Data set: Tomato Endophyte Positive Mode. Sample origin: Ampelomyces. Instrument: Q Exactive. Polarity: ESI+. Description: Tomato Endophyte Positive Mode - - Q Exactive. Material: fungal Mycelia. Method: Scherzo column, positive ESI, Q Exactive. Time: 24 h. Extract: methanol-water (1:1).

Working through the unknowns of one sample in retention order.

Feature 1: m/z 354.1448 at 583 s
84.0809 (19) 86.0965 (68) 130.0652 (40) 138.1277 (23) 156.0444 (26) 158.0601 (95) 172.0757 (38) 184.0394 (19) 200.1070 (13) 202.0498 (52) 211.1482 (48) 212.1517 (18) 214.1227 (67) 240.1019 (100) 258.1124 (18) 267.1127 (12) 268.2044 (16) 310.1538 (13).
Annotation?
C19H20N3O4+; most likely C19H19N3O4 as [M+H]+. No structure assigned.
Peak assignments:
  310.1538 C18H20N3O2+ loss of CO2
  267.1127 C16H15N2O2+ loss of C3H5NO2
  258.1124 C15H16NO3+ loss of C4H4N2O
  240.1019 C15H14NO2+
  214.1227 C14H16NO+
  211.1482 C16H19+
  202.0498 C11H8NO3+
  200.1070 C13H14NO+
  184.0394 C11H6NO2+
  172.0757 C11H10NO+
  158.0601 C10H8NO+
  156.0444 C10H6NO+
  130.0652 C9H8N+
  86.0965 C5H12N+
  84.0809 C5H10N+

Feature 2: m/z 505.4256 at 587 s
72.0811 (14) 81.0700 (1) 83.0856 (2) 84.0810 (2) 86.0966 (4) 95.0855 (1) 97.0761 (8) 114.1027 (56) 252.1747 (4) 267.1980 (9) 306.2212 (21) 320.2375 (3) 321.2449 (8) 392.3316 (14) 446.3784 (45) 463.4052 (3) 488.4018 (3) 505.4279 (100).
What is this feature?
Fragments with one fitting formula: 114.1027 C5H12N3+, 97.0761 C5H9N2+, 86.0966 C5H12N+, 72.0811 C4H10N+. Candidate ion formulas, none certain: C33H53N4+ 0.30. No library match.

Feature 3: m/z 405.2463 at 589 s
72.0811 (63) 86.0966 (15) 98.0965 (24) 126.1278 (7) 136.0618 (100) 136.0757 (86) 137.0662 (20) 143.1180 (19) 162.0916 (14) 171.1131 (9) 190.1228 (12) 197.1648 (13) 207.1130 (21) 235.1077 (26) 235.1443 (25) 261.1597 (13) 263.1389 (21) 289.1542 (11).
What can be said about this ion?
Fragments with one fitting formula: 171.1131 C8H15N2O2+, 143.1180 C7H15N2O+, 136.0757 C8H10NO+, 136.0618 C5H6N5+, 126.1278 C8H16N+, 98.0965 C6H12N+, 86.0966 C5H12N+, 72.0811 C4H10N+. Often a marker: 136.0757 (tyrosine immonium), 136.0618 (protonated adenine); isomers are possible. Candidate ion formulas, none certain: C16H33N6O6+ 0.34. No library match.

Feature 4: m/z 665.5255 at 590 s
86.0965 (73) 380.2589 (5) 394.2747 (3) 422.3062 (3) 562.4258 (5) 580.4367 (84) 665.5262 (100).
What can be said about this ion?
Ion formula probably C42H69N2O4+.
Peak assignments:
  665.5262 C42H69N2O4+ (precursor)
  580.4367 C37H58NO4+ loss of C5H11N
  562.4258 C37H56NO3+
  380.2589 C25H34NO2+
  86.0965 C5H12N+
Chance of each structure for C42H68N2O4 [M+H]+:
  0.17 CNC(C)(C)CNCCC12CCC3C(CCC4C3(C)CCC3C(C)C(CC(=O)C5CC(C(=O)O)C5C)CCC34C)C1=C(C(C)C)C(=O)C2
  0.05 CNC(C)(C)CNCCC12CCC3C(CCC4C3CCC3C(C)(C)C(CC(=O)C5CC(C(=O)O)C5C)CCC43C)C1=C(C(C)C)C(=O)C2
  0.78 something else

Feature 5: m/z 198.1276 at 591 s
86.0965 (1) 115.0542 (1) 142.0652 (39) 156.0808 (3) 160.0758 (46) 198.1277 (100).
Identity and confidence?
Composition C14H16N+; not identified further.

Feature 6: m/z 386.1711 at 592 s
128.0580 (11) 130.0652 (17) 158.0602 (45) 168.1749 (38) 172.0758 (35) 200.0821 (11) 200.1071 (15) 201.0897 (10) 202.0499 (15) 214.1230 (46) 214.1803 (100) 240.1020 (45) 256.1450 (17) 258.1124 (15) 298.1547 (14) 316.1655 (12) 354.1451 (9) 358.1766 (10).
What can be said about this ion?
C20H24N3O5+; most likely C20H23N3O5 as [M+H]+. No structure assigned.
Peak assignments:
  358.1766 C19H24N3O4+ loss of CO
  354.1451 C19H20N3O4+ loss of CH4O
  316.1655 C17H22N3O3+ loss of C3H2O2
  298.1547 C17H20N3O2+ loss of C3H4O3
  258.1124 C15H16NO3+
  256.1450 C15H18N3O+
  240.1020 C15H14NO2+
  214.1230 C14H16NO+
  202.0499 C11H8NO3+
  200.1071 C13H14NO+
  200.0821 C11H10N3O+
  172.0758 C11H10NO+
  158.0602 C10H8NO+
  130.0652 C9H8N+

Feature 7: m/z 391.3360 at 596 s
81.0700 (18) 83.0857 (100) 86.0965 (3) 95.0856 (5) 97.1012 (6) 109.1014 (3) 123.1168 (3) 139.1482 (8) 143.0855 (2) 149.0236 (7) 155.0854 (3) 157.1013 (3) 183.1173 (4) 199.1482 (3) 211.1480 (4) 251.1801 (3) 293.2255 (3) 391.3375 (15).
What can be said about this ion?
Ion formula probably C29H43+.
Peak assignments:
  391.3375 C29H43+ (precursor)
  211.1480 C16H19+
  139.1482 C10H19+
  97.1012 C7H13+
  95.0856 C7H11+
  83.0857 C6H11+
  81.0700 C6H9+

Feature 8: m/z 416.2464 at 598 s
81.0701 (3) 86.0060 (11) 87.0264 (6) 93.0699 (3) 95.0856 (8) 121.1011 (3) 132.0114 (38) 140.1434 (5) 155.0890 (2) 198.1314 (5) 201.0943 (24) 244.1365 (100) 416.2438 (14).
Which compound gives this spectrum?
C21H38NO5S+; most likely C21H37NO5S as [M+H]+. No structure assigned. This scan alone may not settle the call.
Peak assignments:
  416.2438 C21H38NO5S+ (precursor)
  244.1365 C12H22NO2S+
  201.0943 C10H17O2S+
  198.1314 C11H20NS+
  140.1434 C9H18N+
  132.0114 C4H6NO2S+
  95.0856 C7H11+
  87.0264 C4H7S+
  86.0060 C3H4NS+

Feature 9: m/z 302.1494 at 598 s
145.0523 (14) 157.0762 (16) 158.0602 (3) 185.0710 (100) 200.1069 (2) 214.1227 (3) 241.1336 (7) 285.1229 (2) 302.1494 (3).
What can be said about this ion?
Likely calcium adduct ion: CaC10H27N2O4Na+.

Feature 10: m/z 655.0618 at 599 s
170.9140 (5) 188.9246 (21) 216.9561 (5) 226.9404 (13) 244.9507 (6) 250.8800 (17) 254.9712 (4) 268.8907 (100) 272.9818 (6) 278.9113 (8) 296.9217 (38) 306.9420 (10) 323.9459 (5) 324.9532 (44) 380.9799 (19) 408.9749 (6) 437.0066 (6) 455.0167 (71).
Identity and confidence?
Likely inorganic or metal-containing ion.

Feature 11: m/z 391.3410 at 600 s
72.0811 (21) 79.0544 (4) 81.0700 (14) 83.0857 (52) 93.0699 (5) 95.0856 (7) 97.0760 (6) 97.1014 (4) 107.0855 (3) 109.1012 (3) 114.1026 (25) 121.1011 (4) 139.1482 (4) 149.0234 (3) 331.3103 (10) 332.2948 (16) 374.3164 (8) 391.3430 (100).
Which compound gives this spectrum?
Ion formula probably C23H43N4O+.
Peak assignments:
  391.3430 C23H43N4O+ (precursor)
  374.3164 C23H40N3O+ loss of NH3
  332.2948 C22H38NO+ loss of CH5N3
  331.3103 C22H39N2+ loss of CH4N2O
  139.1482 C10H19+
  121.1011 C9H13+
  114.1026 C5H12N3+
  109.1012 C8H13+
  107.0855 C8H11+
  97.1014 C7H13+
  97.0760 C5H9N2+
  95.0856 C7H11+
  93.0699 C7H9+
  83.0857 C6H11+
  81.0700 C6H9+
  79.0544 C6H7+
  72.0811 C4H10N+

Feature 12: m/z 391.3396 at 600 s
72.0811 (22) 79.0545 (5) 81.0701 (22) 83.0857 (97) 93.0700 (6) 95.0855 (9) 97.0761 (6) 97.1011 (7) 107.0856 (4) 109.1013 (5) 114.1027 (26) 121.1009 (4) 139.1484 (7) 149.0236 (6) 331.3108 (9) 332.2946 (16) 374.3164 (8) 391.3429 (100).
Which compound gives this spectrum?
Fragments with one fitting formula: 139.1484 C10H19+, 114.1027 C5H12N3+, 97.1011 C7H13+, 97.0761 C5H9N2+, 95.0855 C7H11+, 93.0700 C7H9+, 83.0857 C6H11+, 81.0701 C6H9+, 72.0811 C4H10N+. No confident formula. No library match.

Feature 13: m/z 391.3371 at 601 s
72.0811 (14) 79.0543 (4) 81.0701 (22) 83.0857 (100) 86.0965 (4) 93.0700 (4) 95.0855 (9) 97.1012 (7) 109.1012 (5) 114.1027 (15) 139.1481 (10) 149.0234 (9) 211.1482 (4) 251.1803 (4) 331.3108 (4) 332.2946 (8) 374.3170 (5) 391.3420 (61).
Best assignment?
Fragments with one fitting formula: 139.1481 C10H19+, 114.1027 C5H12N3+, 97.1012 C7H13+, 95.0855 C7H11+, 83.0857 C6H11+, 81.0701 C6H9+, 72.0811 C4H10N+. No confident formula. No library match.

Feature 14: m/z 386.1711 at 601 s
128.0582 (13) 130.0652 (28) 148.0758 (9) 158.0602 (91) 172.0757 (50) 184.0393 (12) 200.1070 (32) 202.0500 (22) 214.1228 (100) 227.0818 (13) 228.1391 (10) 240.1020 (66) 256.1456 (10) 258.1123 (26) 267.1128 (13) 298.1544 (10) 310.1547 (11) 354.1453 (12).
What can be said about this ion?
C20H24N3O5+; most likely C20H23N3O5 as [M+H]+. No structure assigned.
Peak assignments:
  354.1453 C19H20N3O4+ loss of CH4O
  310.1547 C18H20N3O2+ loss of C2H4O3
  298.1544 C17H20N3O2+ loss of C3H4O3
  267.1128 C16H15N2O2+
  258.1123 C15H16NO3+
  240.1020 C15H14NO2+
  228.1391 C15H18NO+
  227.0818 C13H11N2O2+
  214.1228 C14H16NO+
  202.0500 C11H8NO3+
  200.1070 C13H14NO+
  184.0393 C11H6NO2+
  172.0757 C11H10NO+
  158.0602 C10H8NO+
  148.0758 C9H10NO+
  130.0652 C9H8N+

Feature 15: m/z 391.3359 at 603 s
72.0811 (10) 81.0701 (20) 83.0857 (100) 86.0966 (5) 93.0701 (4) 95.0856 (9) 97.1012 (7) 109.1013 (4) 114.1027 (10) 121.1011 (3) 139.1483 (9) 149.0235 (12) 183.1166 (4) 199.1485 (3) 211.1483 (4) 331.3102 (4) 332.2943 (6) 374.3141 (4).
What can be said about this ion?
Ion formula probably C29H43+.
Peak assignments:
  211.1483 C16H19+
  139.1483 C10H19+
  97.1012 C7H13+
  95.0856 C7H11+
  83.0857 C6H11+
  81.0701 C6H9+

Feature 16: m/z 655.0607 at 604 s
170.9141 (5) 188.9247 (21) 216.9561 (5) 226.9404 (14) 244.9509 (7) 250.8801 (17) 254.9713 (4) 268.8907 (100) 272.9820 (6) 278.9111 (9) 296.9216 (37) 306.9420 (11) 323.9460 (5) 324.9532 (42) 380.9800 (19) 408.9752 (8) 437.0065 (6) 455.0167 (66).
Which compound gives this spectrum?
Likely inorganic or metal-containing ion.

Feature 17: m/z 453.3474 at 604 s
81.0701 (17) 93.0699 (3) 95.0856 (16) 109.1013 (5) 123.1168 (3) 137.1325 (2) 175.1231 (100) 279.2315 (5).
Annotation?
Ion formula probably C29H45N2O2+.
Peak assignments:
  279.2315 C18H31O2+
  175.1231 C11H15N2+
  109.1013 C8H13+
  95.0856 C7H11+
  81.0701 C6H9+

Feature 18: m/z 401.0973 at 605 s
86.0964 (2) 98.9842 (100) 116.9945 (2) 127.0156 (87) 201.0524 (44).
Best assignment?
Ion formula probably C10H27O12P2+.
Peak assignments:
  201.0524 C5H14O6P+
  127.0156 C2H8O4P+
  98.9842 H4O4P+
Chance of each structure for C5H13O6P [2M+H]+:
  0.30 2,3-dihydroxypropyl ethyl hydrogen phosphate, CCOP(=O)(O)OCC(O)CO
  0.19 1,3-dihydroxypropan-2-yl ethyl hydrogen phosphate, CCOP(=O)(O)OC(CO)CO
  0.51 something else

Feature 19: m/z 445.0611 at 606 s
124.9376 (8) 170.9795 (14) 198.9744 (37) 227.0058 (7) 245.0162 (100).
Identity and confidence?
No confident formula. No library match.

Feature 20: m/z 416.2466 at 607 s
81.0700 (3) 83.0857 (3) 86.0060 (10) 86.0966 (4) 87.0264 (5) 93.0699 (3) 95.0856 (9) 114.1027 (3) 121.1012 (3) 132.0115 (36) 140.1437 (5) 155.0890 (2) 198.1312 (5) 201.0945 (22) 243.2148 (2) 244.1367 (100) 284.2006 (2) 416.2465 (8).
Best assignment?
Candidate ion formulas, none certain: C21H38NO5S+ 0.86. The first would be C21H37NO5S as [M+H]+. If C21H38NO5S+: main product ions: 244.1367 C12H22NO2S+, 201.0945 C10H17O2S+, 198.1312 C11H20NS+, 140.1437 C9H18N+, 132.0115 C4H6NO2S+, 95.0856 C7H11+, 87.0264 C4H7S+, 86.0966 C5H12N+, 86.0060 C3H4NS+. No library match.

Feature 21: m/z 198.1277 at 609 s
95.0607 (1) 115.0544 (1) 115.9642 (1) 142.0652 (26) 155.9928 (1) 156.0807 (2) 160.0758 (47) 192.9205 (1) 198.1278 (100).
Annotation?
Composition C14H16N+; not identified further.

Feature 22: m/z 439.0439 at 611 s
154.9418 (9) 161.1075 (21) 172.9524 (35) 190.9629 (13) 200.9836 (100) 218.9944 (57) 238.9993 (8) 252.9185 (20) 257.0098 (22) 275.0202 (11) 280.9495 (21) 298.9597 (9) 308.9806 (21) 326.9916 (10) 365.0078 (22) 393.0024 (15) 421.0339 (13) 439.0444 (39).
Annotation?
Losses from the precursor: H2O to 421.0339, C2H6O to 393.0024. Fragments with one fitting formula: 161.1075 C10H13N2+. No confident formula. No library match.

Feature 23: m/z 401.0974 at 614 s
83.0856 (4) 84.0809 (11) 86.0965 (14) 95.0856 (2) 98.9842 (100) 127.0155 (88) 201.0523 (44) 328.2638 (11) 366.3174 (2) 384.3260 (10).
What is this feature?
Fragments with one fitting formula: 86.0965 C5H12N+, 84.0809 C5H10N+. No confident formula. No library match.

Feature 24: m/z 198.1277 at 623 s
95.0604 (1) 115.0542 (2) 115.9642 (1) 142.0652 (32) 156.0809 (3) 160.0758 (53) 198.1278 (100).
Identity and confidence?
Composition C14H16N+; not identified further.

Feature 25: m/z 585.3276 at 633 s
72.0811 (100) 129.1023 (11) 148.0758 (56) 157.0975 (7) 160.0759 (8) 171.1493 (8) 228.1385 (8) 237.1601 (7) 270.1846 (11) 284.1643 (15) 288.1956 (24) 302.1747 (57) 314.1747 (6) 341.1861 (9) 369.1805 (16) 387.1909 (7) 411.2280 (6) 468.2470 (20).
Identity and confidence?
C31H45N4O7+; most likely C31H44N4O7 as [M+H]+. No structure assigned.
Peak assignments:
  411.2280 C24H31N2O4+
  387.1909 C21H27N2O5+
  369.1805 C21H25N2O4+
  341.1861 C20H25N2O3+
  314.1747 C19H24NO3+
  302.1747 C18H24NO3+
  288.1956 C18H26NO2+
  284.1643 C18H22NO2+
  270.1846 C18H24NO+
  237.1601 C13H21N2O2+
  228.1385 C15H18NO+
  171.1493 C9H19N2O+
  160.0759 C10H10NO+
  157.0975 C7H13N2O2+
  148.0758 C9H10NO+
  129.1023 C6H13N2O+
  72.0811 C4H10N+
